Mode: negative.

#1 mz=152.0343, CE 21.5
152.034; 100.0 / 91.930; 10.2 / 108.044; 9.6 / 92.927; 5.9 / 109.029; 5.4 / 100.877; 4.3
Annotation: Likely inorganic or metal-containing ion. A better scan would help confirm this. It comes off at 1509 s.

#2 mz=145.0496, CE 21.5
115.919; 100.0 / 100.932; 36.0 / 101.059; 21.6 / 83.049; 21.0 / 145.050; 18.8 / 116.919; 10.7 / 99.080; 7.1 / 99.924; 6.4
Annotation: Likely inorganic or metal-containing ion. The spectrum may be mixed. It comes off at 1510 s.

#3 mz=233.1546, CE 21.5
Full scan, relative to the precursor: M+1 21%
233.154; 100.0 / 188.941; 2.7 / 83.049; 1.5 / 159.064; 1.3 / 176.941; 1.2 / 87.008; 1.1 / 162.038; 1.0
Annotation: Likely inorganic or metal-containing ion. A better scan would help confirm this. It comes off at 1510 s.

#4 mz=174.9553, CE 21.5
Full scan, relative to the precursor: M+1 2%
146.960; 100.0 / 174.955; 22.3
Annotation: Likely inorganic or metal-containing ion. A better scan would help confirm this. It comes off at 1510 s.

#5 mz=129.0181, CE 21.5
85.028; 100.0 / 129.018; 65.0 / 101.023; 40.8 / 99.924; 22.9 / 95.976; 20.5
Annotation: Likely inorganic or metal-containing ion. A better scan would help confirm this. The spectrum may be mixed. It comes off at 1510 s.

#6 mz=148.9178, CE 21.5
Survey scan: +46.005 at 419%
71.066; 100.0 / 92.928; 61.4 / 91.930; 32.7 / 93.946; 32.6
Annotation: Likely inorganic or metal-containing ion. It comes off at 1510 s.

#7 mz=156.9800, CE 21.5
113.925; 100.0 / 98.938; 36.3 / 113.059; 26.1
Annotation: Likely inorganic or metal-containing ion. The spectrum may be mixed. It comes off at 1510 s.

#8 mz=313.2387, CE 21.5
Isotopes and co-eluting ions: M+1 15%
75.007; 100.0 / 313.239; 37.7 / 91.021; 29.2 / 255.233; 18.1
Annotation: C18H33O4-; most likely C18H34O4 as [M-H]-. No structure assigned. Some main peaks are unassigned, so the spectrum may be mixed. It comes off at 1511 s.

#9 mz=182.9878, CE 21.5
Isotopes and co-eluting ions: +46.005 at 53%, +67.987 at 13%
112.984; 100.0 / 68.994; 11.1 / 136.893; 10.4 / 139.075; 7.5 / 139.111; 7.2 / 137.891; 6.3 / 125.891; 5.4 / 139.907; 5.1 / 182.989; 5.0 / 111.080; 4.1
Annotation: Likely inorganic or metal-containing ion. It comes off at 1511 s.

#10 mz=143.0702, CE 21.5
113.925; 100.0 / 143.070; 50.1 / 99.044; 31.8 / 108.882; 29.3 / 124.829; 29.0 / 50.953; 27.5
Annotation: Likely inorganic or metal-containing ion. A better scan would help confirm this. The spectrum may be mixed. It comes off at 1511 s.

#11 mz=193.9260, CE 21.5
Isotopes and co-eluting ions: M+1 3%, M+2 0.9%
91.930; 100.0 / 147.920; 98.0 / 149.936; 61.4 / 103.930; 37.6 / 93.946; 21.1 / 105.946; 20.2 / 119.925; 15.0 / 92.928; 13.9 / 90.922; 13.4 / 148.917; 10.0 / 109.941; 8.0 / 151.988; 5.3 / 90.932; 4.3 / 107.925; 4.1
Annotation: Likely inorganic or metal-containing ion. It comes off at 1511 s.

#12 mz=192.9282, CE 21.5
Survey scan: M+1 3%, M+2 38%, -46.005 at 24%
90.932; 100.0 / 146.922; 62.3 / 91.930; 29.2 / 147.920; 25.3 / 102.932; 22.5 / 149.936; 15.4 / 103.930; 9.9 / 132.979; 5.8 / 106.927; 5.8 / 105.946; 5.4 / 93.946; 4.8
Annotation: Likely inorganic or metal-containing ion. It comes off at 1511 s.

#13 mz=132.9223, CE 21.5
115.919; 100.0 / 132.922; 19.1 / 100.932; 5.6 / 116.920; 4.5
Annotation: Likely inorganic or metal-containing ion. A better scan would help confirm this. It comes off at 1511 s.

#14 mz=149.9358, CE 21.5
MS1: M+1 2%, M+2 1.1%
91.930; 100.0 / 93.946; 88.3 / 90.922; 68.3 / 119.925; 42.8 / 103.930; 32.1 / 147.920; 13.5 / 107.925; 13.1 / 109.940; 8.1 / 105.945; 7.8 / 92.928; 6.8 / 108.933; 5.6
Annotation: Likely inorganic or metal-containing ion. It comes off at 1511 s.

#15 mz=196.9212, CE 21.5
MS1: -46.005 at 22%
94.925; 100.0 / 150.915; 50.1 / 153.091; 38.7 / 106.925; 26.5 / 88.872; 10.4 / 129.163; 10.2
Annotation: Likely inorganic or metal-containing ion. A better scan would help confirm this. It comes off at 1512 s.

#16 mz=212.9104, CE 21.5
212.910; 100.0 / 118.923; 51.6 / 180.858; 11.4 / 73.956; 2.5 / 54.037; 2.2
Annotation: Likely inorganic or metal-containing ion. A better scan would help confirm this. It comes off at 1512 s.

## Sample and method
Species: Solanum lycopersicum
Instrument: Thermo Q Exactive Plus Orbitrap
Preparation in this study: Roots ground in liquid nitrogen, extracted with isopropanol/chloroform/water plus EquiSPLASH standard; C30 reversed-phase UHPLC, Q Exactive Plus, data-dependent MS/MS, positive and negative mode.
Sample: extract: isopropanol/chloroform/methanol lipid extraction; strain: Moneymaker; material: roots; treatment: hypoxia (48 h waterlogging); method: C30 reversed phase, negative mode
Title: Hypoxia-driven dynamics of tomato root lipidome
